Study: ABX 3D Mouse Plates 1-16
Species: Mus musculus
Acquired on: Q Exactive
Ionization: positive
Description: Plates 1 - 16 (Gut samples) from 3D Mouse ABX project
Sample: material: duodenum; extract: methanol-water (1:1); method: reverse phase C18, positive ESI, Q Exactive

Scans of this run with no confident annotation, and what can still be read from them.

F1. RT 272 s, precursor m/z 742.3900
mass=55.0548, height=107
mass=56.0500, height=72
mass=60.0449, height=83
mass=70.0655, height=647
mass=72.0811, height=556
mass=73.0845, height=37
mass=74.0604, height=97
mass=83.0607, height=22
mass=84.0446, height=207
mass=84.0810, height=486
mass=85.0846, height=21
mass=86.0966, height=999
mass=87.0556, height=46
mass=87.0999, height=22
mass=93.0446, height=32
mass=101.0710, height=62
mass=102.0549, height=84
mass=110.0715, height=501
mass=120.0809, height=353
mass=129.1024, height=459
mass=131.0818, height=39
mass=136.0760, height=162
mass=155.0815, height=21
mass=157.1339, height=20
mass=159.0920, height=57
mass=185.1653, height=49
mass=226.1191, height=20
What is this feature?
Fragments with one fitting formula: 159.0920 C10H11N2+, 136.0760 C8H10NO+, 120.0809 C8H10N+, 110.0715 C5H8N3+, 102.0549 C4H8NO2+, 101.0710 C4H9N2O+, 86.0966 C5H12N+, 84.0810 C5H10N+, 84.0446 C4H6NO+, 74.0604 C3H8NO+, 72.0811 C4H10N+, 70.0655 C4H8N+, 60.0449 C2H6NO+, 56.0500 C3H6N+, 55.0548 C4H7+. Possible markers: 136.0760 (tyrosine immonium), 120.0809 (phenylalanine immonium), 110.0715 (histidine immonium). No formula scored well. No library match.

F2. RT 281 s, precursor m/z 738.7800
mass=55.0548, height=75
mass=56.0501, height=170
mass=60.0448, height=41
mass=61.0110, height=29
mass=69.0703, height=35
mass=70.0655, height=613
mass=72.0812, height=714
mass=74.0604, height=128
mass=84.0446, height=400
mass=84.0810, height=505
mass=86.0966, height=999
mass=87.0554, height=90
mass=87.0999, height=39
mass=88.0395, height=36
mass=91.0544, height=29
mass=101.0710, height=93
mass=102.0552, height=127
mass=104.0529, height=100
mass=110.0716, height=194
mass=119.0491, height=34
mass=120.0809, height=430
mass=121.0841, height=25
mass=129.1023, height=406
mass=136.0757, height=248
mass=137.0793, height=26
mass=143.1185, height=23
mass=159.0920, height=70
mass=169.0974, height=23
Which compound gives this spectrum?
Fragments with one fitting formula: 159.0920 C10H11N2+, 136.0757 C8H10NO+, 120.0809 C8H10N+, 110.0716 C5H8N3+, 102.0552 C4H8NO2+, 101.0710 C4H9N2O+, 87.0554 C3H7N2O+, 86.0966 C5H12N+, 84.0810 C5H10N+, 84.0446 C4H6NO+, 74.0604 C3H8NO+, 72.0812 C4H10N+, 70.0655 C4H8N+, 56.0501 C3H6N+, 55.0548 C4H7+. Possible markers: 136.0757 (tyrosine immonium), 120.0809 (phenylalanine immonium), 110.0716 (histidine immonium). Candidate ion formulas, none certain: C47H100N3O2+, score 0.13. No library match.

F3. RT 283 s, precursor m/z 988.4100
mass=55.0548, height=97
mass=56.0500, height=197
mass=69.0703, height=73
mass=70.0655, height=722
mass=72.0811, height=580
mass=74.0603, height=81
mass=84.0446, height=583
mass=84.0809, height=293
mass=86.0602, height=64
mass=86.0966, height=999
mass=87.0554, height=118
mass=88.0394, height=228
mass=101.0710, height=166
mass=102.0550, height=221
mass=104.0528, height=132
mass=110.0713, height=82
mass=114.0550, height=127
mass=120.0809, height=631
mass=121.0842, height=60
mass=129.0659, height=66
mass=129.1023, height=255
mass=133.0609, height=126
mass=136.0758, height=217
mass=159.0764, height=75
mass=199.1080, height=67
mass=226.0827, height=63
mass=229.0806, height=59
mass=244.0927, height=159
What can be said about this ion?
Fragments with one fitting formula: 159.0764 C6H11N2O3+, 136.0758 C8H10NO+, 129.0659 C5H9N2O2+, 120.0809 C8H10N+, 114.0550 C5H8NO2+, 110.0713 C5H8N3+, 102.0550 C4H8NO2+, 101.0710 C4H9N2O+, 88.0394 C3H6NO2+, 87.0554 C3H7N2O+, 86.0966 C5H12N+, 86.0602 C4H8NO+, 84.0809 C5H10N+, 84.0446 C4H6NO+, 74.0603 C3H8NO+, 72.0811 C4H10N+, 70.0655 C4H8N+, 69.0703 C5H9+, 56.0500 C3H6N+, 55.0548 C4H7+. Possible markers: 136.0758 (tyrosine immonium), 120.0809 (phenylalanine immonium), 86.0966 (leucine or isoleucine immonium). No formula scored well. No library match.

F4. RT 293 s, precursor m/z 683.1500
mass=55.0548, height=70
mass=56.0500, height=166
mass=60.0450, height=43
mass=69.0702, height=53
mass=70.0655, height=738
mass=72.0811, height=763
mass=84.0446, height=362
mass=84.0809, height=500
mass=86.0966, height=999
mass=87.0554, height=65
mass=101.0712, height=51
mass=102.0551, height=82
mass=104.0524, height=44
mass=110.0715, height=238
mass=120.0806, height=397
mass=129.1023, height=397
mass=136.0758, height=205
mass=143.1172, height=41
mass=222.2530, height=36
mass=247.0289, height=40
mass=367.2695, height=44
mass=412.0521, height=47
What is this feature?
Fragments with one fitting formula: 136.0758 C8H10NO+, 120.0806 C8H10N+, 110.0715 C5H8N3+, 102.0551 C4H8NO2+, 101.0712 C4H9N2O+, 87.0554 C3H7N2O+, 86.0966 C5H12N+, 84.0809 C5H10N+, 84.0446 C4H6NO+, 72.0811 C4H10N+, 70.0655 C4H8N+, 69.0702 C5H9+, 56.0500 C3H6N+, 55.0548 C4H7+. Possible markers: 136.0758 (tyrosine immonium), 120.0806 (phenylalanine immonium), 110.0715 (histidine immonium). No formula scored well. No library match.

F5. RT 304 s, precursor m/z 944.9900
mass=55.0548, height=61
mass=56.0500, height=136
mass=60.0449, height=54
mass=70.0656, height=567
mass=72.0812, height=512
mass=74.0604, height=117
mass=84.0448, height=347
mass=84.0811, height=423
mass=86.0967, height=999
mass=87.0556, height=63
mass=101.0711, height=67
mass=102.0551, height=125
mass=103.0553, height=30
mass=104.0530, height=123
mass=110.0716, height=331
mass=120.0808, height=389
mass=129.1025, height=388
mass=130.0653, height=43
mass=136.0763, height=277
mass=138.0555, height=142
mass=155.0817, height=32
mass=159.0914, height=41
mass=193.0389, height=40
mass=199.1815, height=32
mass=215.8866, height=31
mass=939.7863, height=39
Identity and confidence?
Fragments with one fitting formula: 138.0555 C7H8NO2+, 136.0763 C8H10NO+, 120.0808 C8H10N+, 110.0716 C5H8N3+, 102.0551 C4H8NO2+, 101.0711 C4H9N2O+, 87.0556 C3H7N2O+, 86.0967 C5H12N+, 84.0811 C5H10N+, 84.0448 C4H6NO+, 74.0604 C3H8NO+, 72.0812 C4H10N+, 70.0656 C4H8N+, 60.0449 C2H6NO+, 56.0500 C3H6N+, 55.0548 C4H7+. Possible markers: 136.0763 (tyrosine immonium), 120.0808 (phenylalanine immonium), 110.0716 (histidine immonium). No formula scored well. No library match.

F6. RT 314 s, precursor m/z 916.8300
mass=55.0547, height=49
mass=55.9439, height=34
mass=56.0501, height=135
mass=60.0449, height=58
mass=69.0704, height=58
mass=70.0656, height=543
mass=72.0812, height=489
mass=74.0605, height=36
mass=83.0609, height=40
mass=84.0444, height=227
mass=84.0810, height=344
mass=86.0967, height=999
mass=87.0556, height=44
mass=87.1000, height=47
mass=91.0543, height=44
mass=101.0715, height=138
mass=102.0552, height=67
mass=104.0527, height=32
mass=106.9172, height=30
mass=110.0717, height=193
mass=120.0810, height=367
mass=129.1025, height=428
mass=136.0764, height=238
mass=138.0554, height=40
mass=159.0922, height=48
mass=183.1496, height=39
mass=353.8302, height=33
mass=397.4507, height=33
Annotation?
Fragments with one fitting formula: 136.0764 C8H10NO+, 120.0810 C8H10N+, 110.0717 C5H8N3+, 102.0552 C4H8NO2+, 101.0715 C4H9N2O+, 86.0967 C5H12N+, 84.0810 C5H10N+, 84.0444 C4H6NO+, 72.0812 C4H10N+, 70.0656 C4H8N+, 69.0704 C5H9+, 60.0449 C2H6NO+, 56.0501 C3H6N+. Possible markers: 136.0764 (tyrosine immonium), 120.0810 (phenylalanine immonium), 110.0717 (histidine immonium). No formula scored well. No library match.

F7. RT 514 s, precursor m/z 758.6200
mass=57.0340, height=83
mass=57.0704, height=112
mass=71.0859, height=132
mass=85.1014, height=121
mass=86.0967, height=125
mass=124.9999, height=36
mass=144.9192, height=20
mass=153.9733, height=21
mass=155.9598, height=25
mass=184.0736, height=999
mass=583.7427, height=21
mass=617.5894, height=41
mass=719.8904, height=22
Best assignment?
Fragments with one fitting formula: 86.0967 C5H12N+, 85.1014 C6H13+, 71.0859 C5H11+, 57.0704 C4H9+, 57.0340 C3H5O+. Candidate ion formulas, none certain: C47H85NO4P+, score 0.23. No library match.
